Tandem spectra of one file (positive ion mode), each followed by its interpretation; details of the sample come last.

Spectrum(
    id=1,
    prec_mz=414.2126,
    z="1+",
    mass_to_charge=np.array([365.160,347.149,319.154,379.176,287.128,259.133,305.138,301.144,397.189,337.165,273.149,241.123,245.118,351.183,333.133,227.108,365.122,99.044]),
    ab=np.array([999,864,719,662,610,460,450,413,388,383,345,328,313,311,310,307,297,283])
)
Low-mass fragments fit 99.044 C5H7O2+. Retention 7.7 min.

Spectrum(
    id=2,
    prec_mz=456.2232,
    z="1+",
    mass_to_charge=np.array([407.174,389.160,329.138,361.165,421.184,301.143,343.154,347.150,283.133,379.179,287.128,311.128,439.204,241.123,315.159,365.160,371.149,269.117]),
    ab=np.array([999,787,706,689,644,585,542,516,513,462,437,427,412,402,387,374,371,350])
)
Not annotated. Retention 7.7 min.

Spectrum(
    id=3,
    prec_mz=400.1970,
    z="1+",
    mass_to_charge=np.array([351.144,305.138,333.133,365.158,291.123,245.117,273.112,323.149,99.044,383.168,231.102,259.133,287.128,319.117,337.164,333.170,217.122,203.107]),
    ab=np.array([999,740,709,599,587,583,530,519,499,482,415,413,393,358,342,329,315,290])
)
Low-mass fragments fit 99.044 C5H7O2+. Retention 7.7 min.

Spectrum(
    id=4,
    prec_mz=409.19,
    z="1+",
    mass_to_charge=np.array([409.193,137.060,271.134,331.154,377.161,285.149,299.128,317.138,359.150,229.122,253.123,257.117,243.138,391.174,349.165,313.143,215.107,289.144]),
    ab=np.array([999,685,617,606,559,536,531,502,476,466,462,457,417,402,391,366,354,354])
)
Probably not a sample metabolite as such: calcium adduct ion, CaC17H36NO5Cl+. Retention 7.7 min.

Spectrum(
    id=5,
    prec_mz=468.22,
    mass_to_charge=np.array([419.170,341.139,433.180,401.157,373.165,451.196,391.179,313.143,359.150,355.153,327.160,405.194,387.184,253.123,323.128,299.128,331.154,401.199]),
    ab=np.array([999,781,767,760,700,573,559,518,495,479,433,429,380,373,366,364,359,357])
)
No annotation. Retention 7.9 min.

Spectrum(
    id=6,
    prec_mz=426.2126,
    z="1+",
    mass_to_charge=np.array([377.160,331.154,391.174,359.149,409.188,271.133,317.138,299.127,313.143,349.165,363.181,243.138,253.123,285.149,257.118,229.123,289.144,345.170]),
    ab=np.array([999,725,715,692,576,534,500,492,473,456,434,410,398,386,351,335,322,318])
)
Unassigned. Retention 7.9 min.

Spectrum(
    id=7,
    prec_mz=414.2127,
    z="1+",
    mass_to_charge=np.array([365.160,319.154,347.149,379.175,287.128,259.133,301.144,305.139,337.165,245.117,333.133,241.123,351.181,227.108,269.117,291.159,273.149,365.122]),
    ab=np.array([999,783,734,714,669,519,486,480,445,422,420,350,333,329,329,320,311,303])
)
Not annotated. Retention 7.9 min.

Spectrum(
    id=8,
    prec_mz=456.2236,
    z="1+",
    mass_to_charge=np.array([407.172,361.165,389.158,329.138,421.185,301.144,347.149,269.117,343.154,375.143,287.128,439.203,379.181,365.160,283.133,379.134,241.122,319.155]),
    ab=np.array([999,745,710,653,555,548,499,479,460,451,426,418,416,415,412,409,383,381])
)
Unassigned. Retention 7.9 min.

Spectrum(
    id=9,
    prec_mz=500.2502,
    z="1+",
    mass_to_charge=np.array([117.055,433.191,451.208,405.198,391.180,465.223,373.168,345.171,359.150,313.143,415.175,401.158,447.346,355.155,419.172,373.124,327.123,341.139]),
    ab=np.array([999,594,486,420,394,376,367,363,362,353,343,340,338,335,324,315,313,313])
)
Low-mass fragments fit 117.055 C5H9O3+. Retention 7.9 min.

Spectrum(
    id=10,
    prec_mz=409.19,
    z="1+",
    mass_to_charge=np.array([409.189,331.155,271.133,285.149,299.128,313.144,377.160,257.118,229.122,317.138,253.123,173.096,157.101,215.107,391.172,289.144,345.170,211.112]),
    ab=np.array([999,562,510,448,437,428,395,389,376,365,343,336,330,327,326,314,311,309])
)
Probably not a sample metabolite as such: calcium adduct ion, CaC17H36NO5Cl+. Retention 7.9 min.

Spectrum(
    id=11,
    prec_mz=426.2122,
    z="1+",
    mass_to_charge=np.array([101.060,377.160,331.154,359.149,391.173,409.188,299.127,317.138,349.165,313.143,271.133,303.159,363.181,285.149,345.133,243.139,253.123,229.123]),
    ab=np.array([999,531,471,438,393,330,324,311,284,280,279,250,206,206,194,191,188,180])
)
Low-mass fragments fit 101.060 C5H9O2+. Retention 8.0 min.

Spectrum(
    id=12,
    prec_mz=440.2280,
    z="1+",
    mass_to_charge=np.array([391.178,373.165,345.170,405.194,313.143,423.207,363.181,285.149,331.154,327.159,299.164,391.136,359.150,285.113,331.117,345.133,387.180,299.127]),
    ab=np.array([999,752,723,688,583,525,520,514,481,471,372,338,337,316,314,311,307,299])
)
Unknown. Retention 8.0 min.

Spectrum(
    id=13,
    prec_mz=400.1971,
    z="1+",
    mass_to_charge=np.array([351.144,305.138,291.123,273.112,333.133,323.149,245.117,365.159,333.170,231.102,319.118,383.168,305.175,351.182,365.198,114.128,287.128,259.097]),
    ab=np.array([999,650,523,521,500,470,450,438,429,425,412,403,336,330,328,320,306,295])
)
Low-mass fragments fit 114.128 C7H16N+. Retention 8.0 min.

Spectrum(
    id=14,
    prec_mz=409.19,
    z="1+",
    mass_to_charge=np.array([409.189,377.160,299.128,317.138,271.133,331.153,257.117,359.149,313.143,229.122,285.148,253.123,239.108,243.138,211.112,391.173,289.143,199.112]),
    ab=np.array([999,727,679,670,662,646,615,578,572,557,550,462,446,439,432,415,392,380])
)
Probably not a sample metabolite as such: calcium adduct ion, CaC17H36NO5Cl+. Retention 8.1 min.

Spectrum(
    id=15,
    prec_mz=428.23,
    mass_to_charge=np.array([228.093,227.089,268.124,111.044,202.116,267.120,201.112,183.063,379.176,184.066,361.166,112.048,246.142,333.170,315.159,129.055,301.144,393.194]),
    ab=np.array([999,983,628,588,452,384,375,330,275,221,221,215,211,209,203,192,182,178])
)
Low-mass fragments fit 129.055 C6H9O3+, 111.044 C6H7O2+. Retention 8.1 min.

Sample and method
Source given for the study: environmental samples
MS platform: Q Exactive
Sample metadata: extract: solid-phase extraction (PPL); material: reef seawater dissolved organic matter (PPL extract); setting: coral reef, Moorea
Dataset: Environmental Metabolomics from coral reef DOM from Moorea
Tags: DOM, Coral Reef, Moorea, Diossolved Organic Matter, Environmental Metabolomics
